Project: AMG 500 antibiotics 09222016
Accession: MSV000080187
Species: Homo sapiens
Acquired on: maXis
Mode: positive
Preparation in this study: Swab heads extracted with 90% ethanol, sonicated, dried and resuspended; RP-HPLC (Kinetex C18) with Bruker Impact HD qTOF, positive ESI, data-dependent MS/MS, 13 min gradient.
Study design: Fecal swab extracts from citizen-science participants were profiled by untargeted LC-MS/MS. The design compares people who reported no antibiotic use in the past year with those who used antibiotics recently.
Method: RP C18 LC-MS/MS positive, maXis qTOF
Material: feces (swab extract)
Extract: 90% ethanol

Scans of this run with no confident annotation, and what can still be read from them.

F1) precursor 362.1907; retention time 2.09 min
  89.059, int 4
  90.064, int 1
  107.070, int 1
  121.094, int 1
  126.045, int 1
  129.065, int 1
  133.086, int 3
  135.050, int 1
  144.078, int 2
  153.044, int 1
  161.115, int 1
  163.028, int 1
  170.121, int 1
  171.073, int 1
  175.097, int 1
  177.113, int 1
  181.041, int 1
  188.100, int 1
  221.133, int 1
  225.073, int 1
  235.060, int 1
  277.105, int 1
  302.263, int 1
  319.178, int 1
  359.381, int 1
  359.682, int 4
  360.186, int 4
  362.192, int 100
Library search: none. No formula scored well. Small ions: 133.086 C6H13O3+, 129.065 C5H9N2O2+, 107.070 C4H11O3+, 89.059 C4H9O2+.

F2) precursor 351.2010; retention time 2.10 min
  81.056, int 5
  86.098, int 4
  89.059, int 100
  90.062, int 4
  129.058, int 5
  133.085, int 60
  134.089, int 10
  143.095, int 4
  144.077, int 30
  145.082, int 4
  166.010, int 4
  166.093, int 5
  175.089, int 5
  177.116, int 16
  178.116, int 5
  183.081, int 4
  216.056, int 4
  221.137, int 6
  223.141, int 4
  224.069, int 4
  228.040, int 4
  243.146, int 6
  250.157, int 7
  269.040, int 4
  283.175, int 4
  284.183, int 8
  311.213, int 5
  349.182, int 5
Ion formula probably C16H31O8+. This scan alone may not settle the call. Confidence 0.73.
Peak formulas, by exact mass: 283.175: C12H27O7+; 221.137: C10H21O5+; 133.085: C6H13O3+; 89.059: C4H9O2+

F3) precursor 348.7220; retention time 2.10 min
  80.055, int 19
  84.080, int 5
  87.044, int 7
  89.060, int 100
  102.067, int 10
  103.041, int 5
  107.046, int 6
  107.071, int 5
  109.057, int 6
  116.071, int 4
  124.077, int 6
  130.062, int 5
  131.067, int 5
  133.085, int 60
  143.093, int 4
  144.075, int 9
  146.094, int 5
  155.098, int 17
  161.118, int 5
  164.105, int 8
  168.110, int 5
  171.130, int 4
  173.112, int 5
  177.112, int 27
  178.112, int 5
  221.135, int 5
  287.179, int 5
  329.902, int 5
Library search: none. No formula scored well. Small ions: 89.060 C4H9O2+, 87.044 C4H7O2+.

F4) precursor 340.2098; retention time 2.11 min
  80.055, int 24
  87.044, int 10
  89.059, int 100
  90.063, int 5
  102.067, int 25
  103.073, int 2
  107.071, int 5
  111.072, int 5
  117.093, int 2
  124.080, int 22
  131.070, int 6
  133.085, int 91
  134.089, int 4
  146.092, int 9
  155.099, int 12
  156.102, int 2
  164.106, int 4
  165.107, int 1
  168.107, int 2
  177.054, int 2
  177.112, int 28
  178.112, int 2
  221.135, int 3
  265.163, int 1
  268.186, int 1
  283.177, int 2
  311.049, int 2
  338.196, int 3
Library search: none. Ranked ion formulas (unconfirmed): C18H30NO5+, score 0.21. Small ions: 133.085 C6H13O3+, 131.070 C6H11O3+, 89.059 C4H9O2+, 87.044 C4H7O2+.

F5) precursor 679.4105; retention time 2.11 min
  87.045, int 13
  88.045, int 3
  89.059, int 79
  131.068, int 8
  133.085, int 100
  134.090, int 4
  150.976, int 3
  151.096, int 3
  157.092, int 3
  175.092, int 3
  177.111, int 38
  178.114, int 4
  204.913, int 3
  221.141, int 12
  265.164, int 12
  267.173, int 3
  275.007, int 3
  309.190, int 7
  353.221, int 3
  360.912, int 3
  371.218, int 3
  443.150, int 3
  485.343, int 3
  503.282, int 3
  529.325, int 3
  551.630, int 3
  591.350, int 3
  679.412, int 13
Tentatively HO-PEG15-OH, OCCOCCOCCOCCOCCOCCOCCOCCOCCOCCOCCOCCOCCOCCOCCO (C30H62O16, [M+H]+). Class: Organooxygen compounds. Confidence 0.67.
Peak formulas, by exact mass: 679.412: C30H63O16+ precursor; 309.190: C14H29O7+; 265.164: C12H25O6+; 177.111: C8H17O4+; 133.085: C6H13O3+; 89.059: C4H9O2+; 87.045: C4H7O2+
Ranked candidates for C30H62O16 [M+H]+: HO-PEG15-OH, OCCOCCOCCOCCOCCOCCOCCOCCOCCOCCOCCOCCOCCOCCOCCO 0.67; other 0.33

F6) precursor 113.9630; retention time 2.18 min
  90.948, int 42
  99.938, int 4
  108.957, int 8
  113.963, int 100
Likely iron adduct ion: FeC2H4NO+. This scan alone may not settle the call. Confidence 0.94.

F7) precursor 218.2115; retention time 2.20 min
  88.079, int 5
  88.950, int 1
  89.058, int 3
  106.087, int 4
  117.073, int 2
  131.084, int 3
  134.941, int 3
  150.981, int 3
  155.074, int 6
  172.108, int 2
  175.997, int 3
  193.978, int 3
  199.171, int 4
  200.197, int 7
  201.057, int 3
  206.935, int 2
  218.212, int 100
Ion formula C12H28NO2+; adduct and structure open. This scan alone may not settle the call.

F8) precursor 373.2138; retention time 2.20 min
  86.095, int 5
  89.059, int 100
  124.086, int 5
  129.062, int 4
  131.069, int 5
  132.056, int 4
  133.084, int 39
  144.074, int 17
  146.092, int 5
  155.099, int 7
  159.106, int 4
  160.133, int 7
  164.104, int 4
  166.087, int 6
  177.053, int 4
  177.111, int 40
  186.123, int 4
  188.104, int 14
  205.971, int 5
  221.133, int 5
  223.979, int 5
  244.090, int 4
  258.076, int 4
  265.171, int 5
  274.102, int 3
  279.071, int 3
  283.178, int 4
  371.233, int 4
Likely magnesium adduct ion: MgC11H33N4O8+. Confidence 0.58.

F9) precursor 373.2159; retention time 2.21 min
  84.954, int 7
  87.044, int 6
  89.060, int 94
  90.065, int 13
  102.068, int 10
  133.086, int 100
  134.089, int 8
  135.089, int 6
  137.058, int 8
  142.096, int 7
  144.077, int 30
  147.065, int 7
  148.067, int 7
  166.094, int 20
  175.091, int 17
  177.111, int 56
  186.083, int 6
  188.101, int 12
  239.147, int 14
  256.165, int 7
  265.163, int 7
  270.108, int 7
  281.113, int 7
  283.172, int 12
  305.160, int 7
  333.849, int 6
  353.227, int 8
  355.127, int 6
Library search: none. No formula scored well. Small ions: 133.086 C6H13O3+, 89.060 C4H9O2+, 87.044 C4H7O2+.

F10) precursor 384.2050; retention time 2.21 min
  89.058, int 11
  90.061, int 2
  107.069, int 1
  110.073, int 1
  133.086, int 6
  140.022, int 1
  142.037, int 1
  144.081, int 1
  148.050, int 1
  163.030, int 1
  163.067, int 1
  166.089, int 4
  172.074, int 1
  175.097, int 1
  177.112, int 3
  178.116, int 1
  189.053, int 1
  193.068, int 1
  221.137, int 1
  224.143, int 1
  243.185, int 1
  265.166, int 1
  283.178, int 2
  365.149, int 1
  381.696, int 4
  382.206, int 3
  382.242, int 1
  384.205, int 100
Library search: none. No formula scored well. Small ions: 144.081 C10H10N+, 133.086 C6H13O3+.

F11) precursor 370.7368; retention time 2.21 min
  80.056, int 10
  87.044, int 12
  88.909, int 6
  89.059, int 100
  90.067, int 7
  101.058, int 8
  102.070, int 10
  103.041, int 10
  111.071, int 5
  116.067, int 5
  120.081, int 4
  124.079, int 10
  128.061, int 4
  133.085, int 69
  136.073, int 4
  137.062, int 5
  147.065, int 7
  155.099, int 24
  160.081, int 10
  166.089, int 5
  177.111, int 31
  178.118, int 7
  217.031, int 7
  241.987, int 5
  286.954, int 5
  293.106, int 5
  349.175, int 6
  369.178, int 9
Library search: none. No formula scored well. Small ions: 133.085 C6H13O3+, 89.059 C4H9O2+, 87.044 C4H7O2+.

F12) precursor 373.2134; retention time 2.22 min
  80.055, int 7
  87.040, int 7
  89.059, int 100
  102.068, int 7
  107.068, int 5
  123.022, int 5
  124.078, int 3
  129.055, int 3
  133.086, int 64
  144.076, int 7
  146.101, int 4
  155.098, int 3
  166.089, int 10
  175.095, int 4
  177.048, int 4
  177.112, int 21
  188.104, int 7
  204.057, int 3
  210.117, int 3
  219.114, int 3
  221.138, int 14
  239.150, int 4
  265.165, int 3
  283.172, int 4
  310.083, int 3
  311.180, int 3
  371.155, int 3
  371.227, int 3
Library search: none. No formula scored well. Small ions: 144.076 C5H10N3O2+, 133.086 C6H13O3+.

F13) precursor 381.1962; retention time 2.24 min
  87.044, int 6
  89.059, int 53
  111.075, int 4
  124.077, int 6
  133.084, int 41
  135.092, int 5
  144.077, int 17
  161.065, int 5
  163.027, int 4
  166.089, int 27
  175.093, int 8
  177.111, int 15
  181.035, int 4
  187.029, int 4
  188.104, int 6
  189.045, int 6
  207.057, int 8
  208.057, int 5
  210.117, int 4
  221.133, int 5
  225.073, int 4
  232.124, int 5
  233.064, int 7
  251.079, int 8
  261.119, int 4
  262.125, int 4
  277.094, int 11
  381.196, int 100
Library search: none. No formula scored well. Small ions: 89.059 C4H9O2+, 87.044 C4H7O2+.

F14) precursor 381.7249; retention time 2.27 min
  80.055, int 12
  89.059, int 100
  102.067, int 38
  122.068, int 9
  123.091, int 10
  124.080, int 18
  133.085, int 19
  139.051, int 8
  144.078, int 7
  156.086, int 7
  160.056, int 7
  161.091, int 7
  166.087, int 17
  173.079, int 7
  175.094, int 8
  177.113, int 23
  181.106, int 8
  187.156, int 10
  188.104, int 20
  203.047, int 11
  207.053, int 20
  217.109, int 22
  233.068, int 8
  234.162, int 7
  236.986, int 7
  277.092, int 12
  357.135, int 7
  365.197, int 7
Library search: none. No formula scored well. Small ions: 161.091 C6H13N2O3+, 133.085 C6H13O3+, 123.091 C7H11N2+, 89.059 C4H9O2+.

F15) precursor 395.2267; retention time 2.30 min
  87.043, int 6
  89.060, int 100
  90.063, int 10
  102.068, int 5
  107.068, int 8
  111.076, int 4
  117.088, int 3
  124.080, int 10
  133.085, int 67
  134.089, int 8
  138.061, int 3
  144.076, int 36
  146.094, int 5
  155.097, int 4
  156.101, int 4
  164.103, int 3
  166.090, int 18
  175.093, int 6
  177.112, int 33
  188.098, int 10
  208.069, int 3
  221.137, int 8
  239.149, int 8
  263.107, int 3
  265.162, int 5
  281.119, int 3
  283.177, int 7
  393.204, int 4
Likely magnesium adduct ion: MgC18H33N3O5+. Confidence 0.52.
